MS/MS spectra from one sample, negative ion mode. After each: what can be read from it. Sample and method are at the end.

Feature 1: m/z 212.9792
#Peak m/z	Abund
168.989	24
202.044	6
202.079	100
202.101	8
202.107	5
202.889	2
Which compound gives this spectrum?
Ion formula C4F7O2-; adduct and structure open. Some main peaks are unassigned, so the spectrum may be mixed. tR 16.0 min. CE 25.

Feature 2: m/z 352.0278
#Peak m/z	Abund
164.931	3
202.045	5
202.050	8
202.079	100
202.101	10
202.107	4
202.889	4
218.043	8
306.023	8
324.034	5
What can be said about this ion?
Ranked ion formulas (unconfirmed): C18H10NO5S- (score 0.22, explains 47%). tR 16.0 min. CE 25.

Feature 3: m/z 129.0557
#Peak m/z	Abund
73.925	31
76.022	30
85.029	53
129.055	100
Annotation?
Likely formula C6H10O3 ([M-H]-, ion C6H9O3-). tR 16.0 min. CE 25.

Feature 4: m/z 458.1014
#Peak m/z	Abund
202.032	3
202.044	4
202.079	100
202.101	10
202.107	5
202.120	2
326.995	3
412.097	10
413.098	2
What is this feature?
Ranked ion formulas (unconfirmed): C21H20N3O7S- (score 0.08, explains 79%). tR 16.1 min. CE 25.

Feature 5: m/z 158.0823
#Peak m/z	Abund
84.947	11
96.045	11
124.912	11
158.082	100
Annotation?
Likely formula C7H13NO3 ([M-H]-, ion C7H12NO3-). tR 16.2 min. CE 25.

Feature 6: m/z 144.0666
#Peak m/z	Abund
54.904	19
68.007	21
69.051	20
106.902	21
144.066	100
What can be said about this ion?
Ion formula probably C6H10NO3-. tR 16.2 min. CE 25.

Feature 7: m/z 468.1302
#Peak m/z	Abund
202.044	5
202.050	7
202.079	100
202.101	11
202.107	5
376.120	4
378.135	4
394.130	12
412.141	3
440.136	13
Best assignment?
No annotation. tR 16.3 min. CE 25.

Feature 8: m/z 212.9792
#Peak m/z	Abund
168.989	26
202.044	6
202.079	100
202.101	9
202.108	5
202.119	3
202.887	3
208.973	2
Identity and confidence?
Ion formula C4F7O2-; adduct and structure open. Some main peaks are unassigned, so the spectrum may be mixed. tR 16.3 min. CE 25.

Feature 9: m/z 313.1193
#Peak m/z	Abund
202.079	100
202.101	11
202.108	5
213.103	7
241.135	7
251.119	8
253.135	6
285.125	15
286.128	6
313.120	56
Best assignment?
Precursor loses CO to 285.125. Ranked ion formulas (unconfirmed): C17H17N2O4- (score 0.85, explains 40%). Top candidate: [M-H]- of C17H18N2O4. If C17H17N2O4-: peaks explained: 251.119 C16H15N2O-, 241.135 C15H17N2O-, 213.103 C13H13N2O-. tR 16.4 min. CE 25.

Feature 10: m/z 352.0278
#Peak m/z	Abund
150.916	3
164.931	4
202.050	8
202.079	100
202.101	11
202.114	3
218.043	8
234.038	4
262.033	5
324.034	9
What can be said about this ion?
Ranked ion formulas (unconfirmed): C18H10NO5S- (score 0.29, explains 40%). tR 16.5 min. CE 25.

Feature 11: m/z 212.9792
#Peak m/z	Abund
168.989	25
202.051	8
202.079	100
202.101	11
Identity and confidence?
Ion formula C4F7O2-; adduct and structure open. Some main peaks are unassigned, so the spectrum may be mixed. tR 16.5 min. CE 25.

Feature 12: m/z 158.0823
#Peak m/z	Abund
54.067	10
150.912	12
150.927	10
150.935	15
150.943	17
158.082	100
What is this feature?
Ion formula C7H12NO3-; adduct and structure open. A better scan would help confirm this. tR 16.6 min. CE 25.

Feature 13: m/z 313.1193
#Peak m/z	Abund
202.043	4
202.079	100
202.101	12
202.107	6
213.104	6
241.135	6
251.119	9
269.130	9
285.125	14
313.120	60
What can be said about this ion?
Precursor loses CO to 285.125. Ranked ion formulas (unconfirmed): C17H17N2O4- (score 0.89, explains 30%). Top candidate: [M-H]- of C17H18N2O4. If C17H17N2O4-: fragment formulas: 251.119 C16H15N2O-, 241.135 C15H17N2O-, 213.104 C13H13N2O-. tR 16.7 min. CE 25.

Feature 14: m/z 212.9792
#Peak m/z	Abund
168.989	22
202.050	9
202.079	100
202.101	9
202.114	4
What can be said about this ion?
Ion formula C4F7O2-; adduct and structure open. Some main peaks are unassigned, so the spectrum may be mixed. tR 16.8 min. CE 25.

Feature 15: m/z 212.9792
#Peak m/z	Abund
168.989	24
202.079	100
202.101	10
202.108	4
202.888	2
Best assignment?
Ion formula C4F7O2-; adduct and structure open. Some main peaks are unassigned, so the spectrum may be mixed. tR 16.9 min. CE 25.

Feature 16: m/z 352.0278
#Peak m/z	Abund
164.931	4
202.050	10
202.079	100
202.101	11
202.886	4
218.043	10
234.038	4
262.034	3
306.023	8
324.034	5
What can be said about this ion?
Ranked ion formulas (unconfirmed): C18H10NO5S- (score 0.27, explains 54%). tR 16.9 min. CE 25.

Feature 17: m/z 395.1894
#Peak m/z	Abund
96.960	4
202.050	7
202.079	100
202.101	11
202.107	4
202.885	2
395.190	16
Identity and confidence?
[M-H]- of C21H32O5S, probably pregnenolone sulfate, CC(=O)C1CCC2C3CC=C4CC(OS(=O)(=O)O)CCC4(C)C3CCC12C. (p = 0.73). tR 17.0 min. CE 25.
Structure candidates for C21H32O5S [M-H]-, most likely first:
pregnenolone sulfate, CC(=O)C1CCC2C3CC=C4CC(OS(=O)(=O)O)CCC4(C)C3CCC12C: 0.73
not listed: 0.27

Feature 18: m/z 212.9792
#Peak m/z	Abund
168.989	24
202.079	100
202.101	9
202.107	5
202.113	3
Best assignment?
Ion formula C4F7O2-; adduct and structure open. Some main peaks are unassigned, so the spectrum may be mixed. tR 17.1 min. CE 25.

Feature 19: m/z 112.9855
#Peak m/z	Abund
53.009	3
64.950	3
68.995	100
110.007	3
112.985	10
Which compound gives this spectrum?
Tentatively Trifluoroacetic acid, O=C(O)C(F)(F)F (C2HF3O2, [M-H]-). (p = 0.60). tR 17.1 min. CE 25.
Structure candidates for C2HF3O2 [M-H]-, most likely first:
Trifluoroacetic acid, O=C(O)C(F)(F)F: 0.60
2,2-difluoro-2-hydroxyacetyl fluoride, O=C(F)C(O)(F)F: 0.07
3,3,4-trifluorodioxetane, FC1OOC1(F)F: 0.04
not listed: 0.29
Annotated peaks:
112.985 C2F3O2- (precursor)
68.995 CF3- (CO2 lost)

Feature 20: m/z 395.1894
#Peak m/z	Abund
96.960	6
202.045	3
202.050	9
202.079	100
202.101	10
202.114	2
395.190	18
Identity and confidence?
[M-H]- of C21H32O5S, probably pregnenolone sulfate, CC(=O)C1CCC2C3CC=C4CC(OS(=O)(=O)O)CCC4(C)C3CCC12C. (p = 0.73). tR 17.1 min. CE 25.
Structure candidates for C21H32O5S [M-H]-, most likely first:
pregnenolone sulfate, CC(=O)C1CCC2C3CC=C4CC(OS(=O)(=O)O)CCC4(C)C3CCC12C: 0.73
not listed: 0.27
Annotated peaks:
395.190 C21H31O5S- (precursor)
96.960 HO4S- hydrogen sulfate

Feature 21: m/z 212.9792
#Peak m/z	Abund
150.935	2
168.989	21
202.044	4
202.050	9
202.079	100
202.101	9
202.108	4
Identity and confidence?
Ion formula C4F7O2-; adduct and structure open. Some main peaks are unassigned, so the spectrum may be mixed. tR 17.2 min. CE 25.

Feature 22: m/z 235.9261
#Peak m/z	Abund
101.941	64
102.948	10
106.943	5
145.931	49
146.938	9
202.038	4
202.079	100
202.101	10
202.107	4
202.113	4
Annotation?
Likely inorganic or metal-containing ion. (p = 0.80). tR 17.2 min. CE 25.

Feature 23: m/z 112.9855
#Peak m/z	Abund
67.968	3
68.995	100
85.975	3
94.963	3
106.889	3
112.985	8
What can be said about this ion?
Tentatively Trifluoroacetic acid, O=C(O)C(F)(F)F (C2HF3O2, [M-H]-). Likely class: Carboxylic acids and derivatives. (p = 0.60). tR 17.2 min. CE 25.
Structure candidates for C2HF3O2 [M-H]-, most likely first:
Trifluoroacetic acid, O=C(O)C(F)(F)F: 0.60
2,2-difluoro-2-hydroxyacetyl fluoride, O=C(F)C(O)(F)F: 0.07
3,3,4-trifluorodioxetane, FC1OOC1(F)F: 0.04
not listed: 0.29
Annotated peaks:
112.985 C2F3O2- (precursor)
68.995 CF3- (CO2 lost)

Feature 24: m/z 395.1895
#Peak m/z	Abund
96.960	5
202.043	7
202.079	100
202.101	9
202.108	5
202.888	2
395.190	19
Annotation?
[M-H]- of C21H32O5S, probably pregnenolone sulfate, CC(=O)C1CCC2C3CC=C4CC(OS(=O)(=O)O)CCC4(C)C3CCC12C. (p = 0.73). tR 17.4 min. CE 25.
Structure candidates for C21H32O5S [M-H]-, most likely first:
pregnenolone sulfate, CC(=O)C1CCC2C3CC=C4CC(OS(=O)(=O)O)CCC4(C)C3CCC12C: 0.73
not listed: 0.27
Annotated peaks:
395.190 C21H31O5S- (precursor)
96.960 HO4S- hydrogen sulfate

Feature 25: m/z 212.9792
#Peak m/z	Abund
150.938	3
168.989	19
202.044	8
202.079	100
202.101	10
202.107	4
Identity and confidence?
Ion formula C4F7O2-; adduct and structure open. Some main peaks are unassigned, so the spectrum may be mixed. tR 17.4 min. CE 25.

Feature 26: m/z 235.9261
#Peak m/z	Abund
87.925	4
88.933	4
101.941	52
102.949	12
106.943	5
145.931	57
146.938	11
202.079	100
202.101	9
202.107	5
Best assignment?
Likely inorganic or metal-containing ion. (p = 0.80). tR 17.4 min. CE 25.

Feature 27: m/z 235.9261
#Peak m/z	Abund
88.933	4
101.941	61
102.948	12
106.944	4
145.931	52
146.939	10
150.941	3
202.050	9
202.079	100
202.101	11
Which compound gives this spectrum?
Likely inorganic or metal-containing ion. (p = 0.80). tR 17.5 min. CE 25.

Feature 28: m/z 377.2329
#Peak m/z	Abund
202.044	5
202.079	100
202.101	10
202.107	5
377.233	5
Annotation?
Ranked ion formulas (unconfirmed): C22H33O5- (score 0.72, explains 54%). Top candidate: [M-H]- of C22H34O5. tR 17.7 min. CE 25.

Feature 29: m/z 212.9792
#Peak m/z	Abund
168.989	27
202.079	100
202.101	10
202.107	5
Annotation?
Ion formula C4F7O2-; adduct and structure open. Some main peaks are unassigned, so the spectrum may be mixed. tR 17.7 min. CE 25.

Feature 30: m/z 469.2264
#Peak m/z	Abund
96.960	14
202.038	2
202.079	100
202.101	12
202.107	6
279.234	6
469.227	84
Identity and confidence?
Reads as magnesium adduct ion (MgC18H36N3O8Na-). (p = 0.50). tR 17.9 min. CE 25.

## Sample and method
Species: Homo sapiens
MS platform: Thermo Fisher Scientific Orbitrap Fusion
Preparation in this study: Milk and stool extracted with ice-cold methanol (stool in methanol:water 1:1, bead-beaten), diluted 1:10; reversed-phase Luna C18 LC, Orbitrap Fusion, positive and negative mode, 120,000 resolution.
Sample: material: infant stool; extract: methanol; clinical group: maternal vitamin D sufficient (25-D >45 ng/mL); sample source: Infant Stool MS Ionization; vitamin d status: High
Dataset: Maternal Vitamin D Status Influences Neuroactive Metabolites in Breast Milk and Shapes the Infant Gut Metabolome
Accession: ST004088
